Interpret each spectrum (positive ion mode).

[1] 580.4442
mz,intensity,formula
95.0832,4,
99.0445,3,
103.0689,3,
109.0962,7,
130.0621,2,
133.0941,4,
259.1389,3,
263.2321,4,
283.1744,47,C12H27O7+
284.1714,8,
285.1792,2,
307.2630,100,C20H35O2+
308.2619,29,
309.2652,4,
325.2688,8,
326.2693,2,
341.3115,2,
388.0472,5,
389.0447,6,
420.0809,3,
434.1467,3,
435.1593,2,
452.1636,3,
455.0458,2,
545.4055,21,C30H57O8+ (loss of H2O + NH3)
546.4079,8,
563.4136,5,C30H59O9+ (loss of NH3)
578.2109,2,
Assignment: C30H62NO9+; most likely C30H58O9 as [M+NH4]+. No structure assigned. Confidence 0.73. Retention time: 24.0 min.
Chance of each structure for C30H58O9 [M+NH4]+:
  0.14 CCCCCCC(O)CC=CCCCCCCCC(=O)OCCOCCOCCOCCOCCOCCO (in silico)
  0.86 other

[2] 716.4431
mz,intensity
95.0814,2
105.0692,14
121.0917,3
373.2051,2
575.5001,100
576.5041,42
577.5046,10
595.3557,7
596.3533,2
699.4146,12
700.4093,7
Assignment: Mass differences fit NH3 to 699.4146. Small ions: 105.0692 C8H9+. Retention time: 24.2 min.

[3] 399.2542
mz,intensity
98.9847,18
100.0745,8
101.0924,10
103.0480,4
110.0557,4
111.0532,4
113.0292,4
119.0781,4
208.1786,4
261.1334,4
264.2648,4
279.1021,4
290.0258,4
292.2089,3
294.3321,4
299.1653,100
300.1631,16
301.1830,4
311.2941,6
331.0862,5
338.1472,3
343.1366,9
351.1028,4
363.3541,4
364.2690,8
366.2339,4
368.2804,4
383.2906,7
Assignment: Tentative composition C18H40O7P+. A better scan would help confirm this. Some main peaks are unassigned, so the spectrum may be mixed. Retention time: 24.2 min.

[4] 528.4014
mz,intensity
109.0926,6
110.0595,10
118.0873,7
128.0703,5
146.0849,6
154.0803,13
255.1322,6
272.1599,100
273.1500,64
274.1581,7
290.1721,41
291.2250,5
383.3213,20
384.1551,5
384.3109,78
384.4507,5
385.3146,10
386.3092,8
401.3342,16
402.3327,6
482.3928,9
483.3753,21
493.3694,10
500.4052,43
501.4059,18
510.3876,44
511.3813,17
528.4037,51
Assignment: Ranked ion formulas (unconfirmed): C28H54N3O6+, score 0.76. Top candidate: [M+H]+ of C28H53N3O6. Under C28H54N3O6+: main product ions: 510.3876 C28H52N3O5+, 500.4052 C27H54N3O5+, 483.3753 C27H51N2O5+, 482.3928 C27H52N3O4+, 401.3342 C22H45N2O4+, 384.3109 C22H42NO4+, 291.2250 C14H31N2O4+, 290.1721 C17H24NO3+, 274.1581 C20H20N+, 272.1599 C12H22N3O4+, 255.1322 C12H19N2O4+, 128.0703 C6H10NO2+, 110.0595 C6H8NO+. Mass differences fit H2O to 510.3876, CO to 500.4052, CH3NO to 483.3753. Retention time: 24.8 min.

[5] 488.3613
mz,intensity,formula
121.0645,3,
130.0657,4,
133.0864,3,
149.0951,3,
150.0668,3,
271.1572,3,
272.9843,3,
277.2147,19,
278.2188,5,
280.9324,3,
295.1113,6,
307.2557,4,
313.1920,4,
321.2490,9,
322.2608,5,
323.1271,3,
337.1664,3,
339.2572,3,
343.1247,3,
347.2958,3,
359.2067,100,C18H31O7+ (loss of C8H19N)
360.2089,11,
361.2065,5,
371.1460,3,
471.3271,49,C26H47O7+ (loss of NH3)
472.3369,16,
486.2550,5,
486.3945,7,
Assignment: Tentatively CC(C)(C)CC(C)(C)c1ccc(OCCOCCOCCOCCOCCOCCO)cc1 (C26H46O7, [M+NH4]+). Confidence 0.70. Retention time: 24.0 min.
Chance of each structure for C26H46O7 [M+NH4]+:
  0.70 CC(C)(C)CC(C)(C)c1ccc(OCCOCCOCCOCCOCCOCCO)cc1
  0.30 other

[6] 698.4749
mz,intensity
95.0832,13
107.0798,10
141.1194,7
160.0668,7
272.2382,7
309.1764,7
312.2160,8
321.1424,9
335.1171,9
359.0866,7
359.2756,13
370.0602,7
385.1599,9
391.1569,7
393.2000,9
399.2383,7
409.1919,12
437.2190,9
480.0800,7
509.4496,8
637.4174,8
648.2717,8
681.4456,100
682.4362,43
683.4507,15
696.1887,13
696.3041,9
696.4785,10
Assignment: Ranked ion formulas (unconfirmed): C36H70NNaO8P+, score 0.16. Mass differences fit NH3 to 681.4456. Retention time: 24.5 min.

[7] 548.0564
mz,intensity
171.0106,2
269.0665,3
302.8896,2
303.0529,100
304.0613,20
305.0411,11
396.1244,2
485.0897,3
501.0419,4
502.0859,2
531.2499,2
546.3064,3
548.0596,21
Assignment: Not annotated. Retention time: 24.2 min.

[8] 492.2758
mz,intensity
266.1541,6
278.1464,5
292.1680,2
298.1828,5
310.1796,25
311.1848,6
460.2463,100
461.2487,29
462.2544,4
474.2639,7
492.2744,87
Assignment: Mass differences fit CH4O to 460.2463. Retention time: 24.6 min.

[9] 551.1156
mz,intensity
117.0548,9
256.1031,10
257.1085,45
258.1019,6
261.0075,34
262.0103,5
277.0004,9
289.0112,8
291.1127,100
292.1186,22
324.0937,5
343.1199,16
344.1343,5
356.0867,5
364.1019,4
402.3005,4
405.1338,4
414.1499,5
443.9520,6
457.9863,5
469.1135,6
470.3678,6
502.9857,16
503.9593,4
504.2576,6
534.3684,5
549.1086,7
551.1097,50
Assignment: Ranked ion formulas (unconfirmed): C15H29N4O14P2+, score 0.09. Small ions: 117.0548 C5H9O3+. Retention time: 24.5 min.

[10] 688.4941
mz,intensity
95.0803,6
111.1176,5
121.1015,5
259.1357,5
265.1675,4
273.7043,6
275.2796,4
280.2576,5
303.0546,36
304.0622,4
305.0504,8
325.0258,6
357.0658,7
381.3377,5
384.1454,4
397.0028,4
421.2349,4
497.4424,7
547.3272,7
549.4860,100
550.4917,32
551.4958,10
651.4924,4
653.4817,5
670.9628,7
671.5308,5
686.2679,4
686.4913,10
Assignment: Ranked ion formulas (unconfirmed): C37H71NO8P+, score 0.38. Retention time: 24.4 min.

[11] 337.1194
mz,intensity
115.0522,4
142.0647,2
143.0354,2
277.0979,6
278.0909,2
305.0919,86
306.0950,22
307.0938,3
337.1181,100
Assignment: Likely metal adduct ion. Confidence 0.54. Retention time: 23.9 min.

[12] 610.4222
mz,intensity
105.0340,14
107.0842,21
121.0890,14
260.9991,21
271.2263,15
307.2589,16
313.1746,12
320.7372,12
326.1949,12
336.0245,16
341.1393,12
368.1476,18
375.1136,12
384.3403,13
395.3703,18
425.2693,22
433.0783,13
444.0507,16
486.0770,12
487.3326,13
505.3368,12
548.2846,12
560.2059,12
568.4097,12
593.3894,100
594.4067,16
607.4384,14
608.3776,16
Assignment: Mass differences fit NH3 to 593.3894, C2H2O to 568.4097. Retention time: 24.7 min.

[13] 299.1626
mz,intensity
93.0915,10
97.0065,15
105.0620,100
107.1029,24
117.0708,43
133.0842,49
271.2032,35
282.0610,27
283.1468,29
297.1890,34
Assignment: Tentative composition C12H28O6P+. Possibly formed in the source. Some main peaks are unassigned, so the spectrum may be mixed. Retention time: 24.3 min.

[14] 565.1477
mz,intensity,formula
278.0745,1,
320.0887,3,
382.0651,1,
383.0870,2,
384.0996,1,
385.1038,1,
397.1053,2,
412.0891,3,
413.0967,6,
414.0990,1,
416.0660,2,
417.0725,1,
427.1181,2,
429.0647,1,
431.0782,10,C21H17ClFN2O5+ (loss of C5H8F2N2)
432.0835,4,
443.0831,2,
445.0755,4,
446.0739,5,C23H16ClF3NO3+ (loss of C3H9N3O2)
447.0734,2,
459.0914,2,
460.0849,2,
461.0951,10,
462.1053,5,C24H20ClF3NO3+ (loss of C2H5N3O2)
463.0891,2,
520.1068,3,C24H20ClF3N4O4+•
521.0981,2,
565.1445,100,C26H25ClF3N4O5+ precursor
Assignment: Tentative composition C26H25ClF3N4O5+. Confidence 0.61. Retention time: 24.7 min.
Chance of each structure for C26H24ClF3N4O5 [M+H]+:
  0.21 Cc1cnc2n1-c1cc(C(F)(F)F)c(Cl)cc1C(c1cccnc1)=NC2CCC(=O)OCOC(=O)OC(C)C
  0.79 other

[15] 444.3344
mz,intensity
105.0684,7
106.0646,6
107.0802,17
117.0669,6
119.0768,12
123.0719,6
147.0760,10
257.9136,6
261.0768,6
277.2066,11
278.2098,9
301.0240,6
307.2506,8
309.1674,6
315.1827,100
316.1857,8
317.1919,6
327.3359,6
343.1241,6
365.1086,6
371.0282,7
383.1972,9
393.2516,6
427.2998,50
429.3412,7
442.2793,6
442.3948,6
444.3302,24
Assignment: Tentative composition C25H42N5O2+. Retention time: 24.1 min.

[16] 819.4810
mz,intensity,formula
101.0232,4,
105.0652,3,
146.1014,4,
193.0771,3,
280.0688,3,
280.9942,4,
287.9784,4,
307.2594,4,
321.1441,18,
322.1458,5,
339.2531,3,
352.2539,4,
387.2328,4,
399.2468,4,
400.3602,3,
406.3175,3,
407.0190,3,
421.2337,100,
422.2385,47,
423.2520,6,
426.0335,3,
426.1194,4,
431.0959,4,
457.2910,9,C21H46O8P+
458.3140,4,
470.3504,3,
525.1466,4,
804.2562,3,
Assignment: Tentative composition C36H78NaO14P2+. A better scan would help confirm this. Confidence 0.73. Retention time: 24.3 min.

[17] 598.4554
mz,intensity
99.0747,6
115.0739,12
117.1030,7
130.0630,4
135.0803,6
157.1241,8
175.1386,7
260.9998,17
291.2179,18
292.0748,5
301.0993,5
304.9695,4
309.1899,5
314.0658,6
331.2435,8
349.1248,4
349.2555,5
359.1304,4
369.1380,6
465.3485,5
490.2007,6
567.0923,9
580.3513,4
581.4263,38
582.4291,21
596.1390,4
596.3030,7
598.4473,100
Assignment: Mass differences fit NH3 to 581.4263. Small ions: 135.0803 C9H11O+. Retention time: 23.8 min.

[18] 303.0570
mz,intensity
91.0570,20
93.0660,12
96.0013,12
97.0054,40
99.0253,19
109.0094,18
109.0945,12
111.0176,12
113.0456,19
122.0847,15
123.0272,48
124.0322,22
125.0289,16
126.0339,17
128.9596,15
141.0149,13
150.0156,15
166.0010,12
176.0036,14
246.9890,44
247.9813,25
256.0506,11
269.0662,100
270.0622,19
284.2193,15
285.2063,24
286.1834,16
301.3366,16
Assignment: Mass differences fit H2S to 269.0662. Small ions: 111.0176 C4H3N2O2+. Retention time: 24.4 min.

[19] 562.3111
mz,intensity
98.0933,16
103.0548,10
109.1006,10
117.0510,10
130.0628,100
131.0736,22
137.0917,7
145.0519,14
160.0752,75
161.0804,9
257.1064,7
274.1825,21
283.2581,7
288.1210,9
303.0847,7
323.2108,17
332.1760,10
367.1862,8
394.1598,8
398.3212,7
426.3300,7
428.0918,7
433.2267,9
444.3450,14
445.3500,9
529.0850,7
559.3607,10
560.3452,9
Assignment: Small ions: 109.1006 C8H13+, 103.0548 C8H7+. Retention time: 23.8 min.

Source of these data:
Species: Paracoccus homiensis
MS platform: micrOTOF-Q II
Preparation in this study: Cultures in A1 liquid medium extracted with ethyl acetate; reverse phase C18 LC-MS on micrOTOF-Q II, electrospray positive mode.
Medium: A1 liquid medium
Method: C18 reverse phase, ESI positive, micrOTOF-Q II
Insecticidal activity class: C
Material: bacterial culture extract
Extract: ethyl acetate
Dataset: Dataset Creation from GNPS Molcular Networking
Keywords: Marine, Bacteria
